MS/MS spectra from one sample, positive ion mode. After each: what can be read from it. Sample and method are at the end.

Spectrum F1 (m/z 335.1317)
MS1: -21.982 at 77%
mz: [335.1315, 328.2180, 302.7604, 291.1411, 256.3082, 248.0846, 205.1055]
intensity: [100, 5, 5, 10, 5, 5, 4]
Tentative composition C13H20N4NaO5+. A better scan would help confirm this. Observed at 359 s. CE 35.

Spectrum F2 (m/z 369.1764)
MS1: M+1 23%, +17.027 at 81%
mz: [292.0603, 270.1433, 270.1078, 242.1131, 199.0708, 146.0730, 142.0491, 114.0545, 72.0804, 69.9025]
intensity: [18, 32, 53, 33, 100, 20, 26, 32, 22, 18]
Tentative composition C26H26P+. Possibly formed in the source. Some main peaks are unassigned, so the spectrum may be mixed. Observed at 360 s. CE 35.

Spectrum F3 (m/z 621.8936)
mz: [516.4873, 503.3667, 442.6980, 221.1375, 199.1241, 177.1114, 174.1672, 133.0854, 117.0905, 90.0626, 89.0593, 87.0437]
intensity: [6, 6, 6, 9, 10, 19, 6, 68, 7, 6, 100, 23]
Unassigned. The spectrum may be mixed. Observed at 360 s. CE 35.

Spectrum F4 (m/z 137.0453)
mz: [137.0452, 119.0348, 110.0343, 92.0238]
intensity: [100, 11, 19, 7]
[M+H]+ of C5H4N4O; a weak lead is Allopurinol, Oc1ncnc2n[nH]cc12 or something close to it. Confidence 0.52. Observed at 361 s. CE 35.
Peak formulas, by exact mass: 137.0452: precursor; 119.0348: C5H3N4+; 110.0343: C4H4N3O+; 92.0238: C4H2N3+
Possible structures for C5H4N4O [M+H]+ (probability): Allopurinol, Oc1ncnc2n[nH]cc12, p=0.48; 2-amino-1H-imidazole-5-carbonyl cyanide, N#CC(=O)c1cnc(N)[nH]1, p=0.06; 4-amino-1H-imidazole-5-carbonyl cyanide, N#CC(=O)c1[nH]cnc1N, p=0.05; not listed, p=0.41

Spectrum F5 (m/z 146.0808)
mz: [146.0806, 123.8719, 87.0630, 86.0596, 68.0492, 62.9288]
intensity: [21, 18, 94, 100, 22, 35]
C6H12NO3+; most likely C6H11NO3 as [M+H]+. No structure assigned. Some main peaks are unassigned, so the spectrum may be mixed. The spectrum may be mixed. Observed at 361 s. CE 35.

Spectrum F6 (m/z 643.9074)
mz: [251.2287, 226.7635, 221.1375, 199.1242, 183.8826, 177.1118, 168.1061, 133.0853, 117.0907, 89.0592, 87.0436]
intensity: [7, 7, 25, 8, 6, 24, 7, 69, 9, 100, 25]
Unassigned. The spectrum may be mixed. Observed at 361 s. CE 35.

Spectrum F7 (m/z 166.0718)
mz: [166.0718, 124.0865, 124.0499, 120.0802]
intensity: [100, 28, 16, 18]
The ion is C6H8N5O+. A better scan would help confirm this. Observed at 362 s. CE 35.

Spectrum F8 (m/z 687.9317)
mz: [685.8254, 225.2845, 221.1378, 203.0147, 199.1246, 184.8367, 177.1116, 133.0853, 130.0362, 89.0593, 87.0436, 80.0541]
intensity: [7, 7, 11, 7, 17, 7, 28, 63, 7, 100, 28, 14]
Not annotated. The spectrum may be mixed. Observed at 362 s. CE 35.

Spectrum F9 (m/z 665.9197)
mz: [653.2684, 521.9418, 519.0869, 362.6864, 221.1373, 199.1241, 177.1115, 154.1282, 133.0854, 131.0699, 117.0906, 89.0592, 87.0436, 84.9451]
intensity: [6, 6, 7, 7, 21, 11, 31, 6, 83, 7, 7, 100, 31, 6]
Unknown. The spectrum may be mixed. Observed at 363 s. CE 35.

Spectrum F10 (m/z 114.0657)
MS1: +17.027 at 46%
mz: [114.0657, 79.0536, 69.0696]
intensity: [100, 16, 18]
Tentative composition C4H8N3O+. Observed at 363 s. CE 35.

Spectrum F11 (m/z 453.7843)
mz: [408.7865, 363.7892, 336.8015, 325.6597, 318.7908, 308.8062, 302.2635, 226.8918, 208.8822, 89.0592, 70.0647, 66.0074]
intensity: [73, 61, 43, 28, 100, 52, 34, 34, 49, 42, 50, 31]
Likely inorganic or metal-containing ion. Confidence 0.65. Observed at 363 s. CE 35.

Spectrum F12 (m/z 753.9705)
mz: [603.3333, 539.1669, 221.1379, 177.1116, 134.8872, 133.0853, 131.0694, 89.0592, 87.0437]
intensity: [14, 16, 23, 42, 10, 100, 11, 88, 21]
Not annotated. The spectrum may be mixed. Observed at 364 s. CE 35.

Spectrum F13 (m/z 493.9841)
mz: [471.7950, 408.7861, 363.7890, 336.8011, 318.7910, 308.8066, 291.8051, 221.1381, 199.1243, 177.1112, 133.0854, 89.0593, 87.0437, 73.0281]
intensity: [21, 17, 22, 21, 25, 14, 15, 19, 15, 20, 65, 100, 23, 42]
Not annotated. The spectrum may be mixed. Observed at 365 s. CE 35.

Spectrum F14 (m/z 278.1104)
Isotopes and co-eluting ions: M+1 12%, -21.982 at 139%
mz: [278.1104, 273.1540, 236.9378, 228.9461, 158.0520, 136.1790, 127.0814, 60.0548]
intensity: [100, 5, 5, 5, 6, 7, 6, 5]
The ion is C11H17N3NaO4+. This ion alone may not settle the call. Observed at 365 s. CE 35.

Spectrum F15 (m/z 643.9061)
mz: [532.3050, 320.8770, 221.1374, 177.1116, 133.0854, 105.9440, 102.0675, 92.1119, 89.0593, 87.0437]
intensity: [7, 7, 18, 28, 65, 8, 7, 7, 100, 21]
No annotation. The spectrum may be mixed. Observed at 366 s. CE 35.

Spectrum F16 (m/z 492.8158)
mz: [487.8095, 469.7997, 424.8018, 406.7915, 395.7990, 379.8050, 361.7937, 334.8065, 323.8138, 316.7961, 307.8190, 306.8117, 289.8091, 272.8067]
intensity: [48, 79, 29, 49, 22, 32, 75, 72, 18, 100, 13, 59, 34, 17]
Likely inorganic or metal-containing ion. Confidence 0.80. Observed at 366 s. CE 35.

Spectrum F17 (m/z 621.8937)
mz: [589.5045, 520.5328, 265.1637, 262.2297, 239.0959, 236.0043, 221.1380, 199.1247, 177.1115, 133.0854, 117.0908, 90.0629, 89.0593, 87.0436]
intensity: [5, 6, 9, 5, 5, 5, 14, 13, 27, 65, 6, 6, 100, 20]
No annotation. The spectrum may be mixed. Observed at 366 s. CE 35.

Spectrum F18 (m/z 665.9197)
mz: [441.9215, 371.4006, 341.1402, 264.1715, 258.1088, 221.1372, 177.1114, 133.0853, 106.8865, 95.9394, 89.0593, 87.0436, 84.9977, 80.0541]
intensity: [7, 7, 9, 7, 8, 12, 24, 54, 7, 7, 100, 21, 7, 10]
No annotation. The spectrum may be mixed. Observed at 366 s. CE 35.

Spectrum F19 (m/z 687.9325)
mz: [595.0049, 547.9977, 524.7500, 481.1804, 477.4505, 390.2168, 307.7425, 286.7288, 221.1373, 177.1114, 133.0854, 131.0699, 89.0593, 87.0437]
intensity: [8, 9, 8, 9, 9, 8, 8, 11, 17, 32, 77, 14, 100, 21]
Unknown. The spectrum may be mixed. Observed at 366 s. CE 35.

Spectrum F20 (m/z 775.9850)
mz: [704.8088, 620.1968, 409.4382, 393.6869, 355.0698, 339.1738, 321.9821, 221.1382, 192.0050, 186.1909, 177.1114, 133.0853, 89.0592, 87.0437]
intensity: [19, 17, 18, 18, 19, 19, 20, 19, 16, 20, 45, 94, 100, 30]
Unknown. The spectrum may be mixed. Observed at 366 s. CE 35.

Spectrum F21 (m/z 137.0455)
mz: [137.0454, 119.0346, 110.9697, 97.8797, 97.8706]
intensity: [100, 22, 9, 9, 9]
C5H5N4O+; most likely C5H4N4O as [M+H]+. No structure assigned. Observed at 367 s. CE 35.

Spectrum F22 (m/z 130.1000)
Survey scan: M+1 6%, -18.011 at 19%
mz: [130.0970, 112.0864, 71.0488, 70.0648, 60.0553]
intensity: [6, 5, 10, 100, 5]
C5H12N3O+; most likely C5H11N3O as [M+H]+. No structure assigned. Confidence 0.85. Observed at 367 s. CE 35.
Peak formulas, by exact mass: 130.0970: precursor; 112.0864: C5H10N3+; 71.0488: C4H7O+; 70.0648: C4H8N+

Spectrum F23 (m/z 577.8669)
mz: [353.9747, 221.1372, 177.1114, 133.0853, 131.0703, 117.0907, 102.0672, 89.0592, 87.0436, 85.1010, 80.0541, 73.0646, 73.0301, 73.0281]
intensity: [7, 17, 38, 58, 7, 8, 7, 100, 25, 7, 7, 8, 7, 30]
No annotation. The spectrum may be mixed. Observed at 367 s. CE 35.

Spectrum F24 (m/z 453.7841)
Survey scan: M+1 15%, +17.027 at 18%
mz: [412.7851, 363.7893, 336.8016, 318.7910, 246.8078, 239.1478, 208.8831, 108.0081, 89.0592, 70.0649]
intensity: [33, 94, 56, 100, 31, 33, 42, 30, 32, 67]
Likely inorganic or metal-containing ion. Confidence 0.65. Observed at 368 s. CE 35.

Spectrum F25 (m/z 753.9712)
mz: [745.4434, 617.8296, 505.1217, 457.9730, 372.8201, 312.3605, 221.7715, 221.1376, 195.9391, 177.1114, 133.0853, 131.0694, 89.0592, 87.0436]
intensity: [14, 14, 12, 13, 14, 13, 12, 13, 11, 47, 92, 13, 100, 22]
No annotation. The spectrum may be mixed. Observed at 368 s. CE 35.

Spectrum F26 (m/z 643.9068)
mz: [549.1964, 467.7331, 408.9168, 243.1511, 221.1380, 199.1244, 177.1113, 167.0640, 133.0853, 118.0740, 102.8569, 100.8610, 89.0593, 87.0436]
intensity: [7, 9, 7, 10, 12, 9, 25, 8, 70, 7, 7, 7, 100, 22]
Unassigned. The spectrum may be mixed. Observed at 369 s. CE 35.

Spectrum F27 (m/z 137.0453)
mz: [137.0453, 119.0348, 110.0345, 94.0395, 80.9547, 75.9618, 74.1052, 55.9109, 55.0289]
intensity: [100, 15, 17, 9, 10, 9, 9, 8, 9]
[M+H]+ of C5H4N4O; best candidate, uncertain: Hypoxanthine, Oc1ncnc2nc[nH]c12. Confidence 0.52. Observed at 369 s. CE 35.
Peak formulas, by exact mass: 137.0453: precursor; 119.0348: C5H3N4+; 110.0345: C4H4N3O+; 94.0395: C4H4N3+; 55.0289: C2H3N2+
Possible structures for C5H4N4O [M+H]+ (probability): Hypoxanthine, Oc1ncnc2nc[nH]c12, p=0.52; Allopurinol, Oc1ncnc2n[nH]cc12, p=0.11; 2-Hydroxypurine, O=c1ncc2[nH]cnc2[nH]1, p=0.03; not listed, p=0.34

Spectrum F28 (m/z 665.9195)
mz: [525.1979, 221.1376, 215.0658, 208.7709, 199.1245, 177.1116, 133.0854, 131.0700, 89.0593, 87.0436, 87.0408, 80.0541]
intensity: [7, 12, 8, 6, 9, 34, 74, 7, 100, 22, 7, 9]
Not annotated. The spectrum may be mixed. Observed at 370 s. CE 35.

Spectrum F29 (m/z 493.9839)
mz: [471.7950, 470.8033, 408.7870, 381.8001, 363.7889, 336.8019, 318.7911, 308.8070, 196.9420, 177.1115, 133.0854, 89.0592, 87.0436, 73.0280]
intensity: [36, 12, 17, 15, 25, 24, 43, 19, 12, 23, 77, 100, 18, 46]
No confident match or formula. The spectrum may be mixed. Observed at 370 s. CE 35.

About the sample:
Source: Homo sapiens
Mass spectrometer: Obitrap ID-X Tribrid
Decomposition stage: Fresh
Clinical group: deceased body donor
Time: 2-10 days (fresh, pre-placement)
Method: HILIC, positive ESI, metabolomics
Material: tibial bone
Dataset: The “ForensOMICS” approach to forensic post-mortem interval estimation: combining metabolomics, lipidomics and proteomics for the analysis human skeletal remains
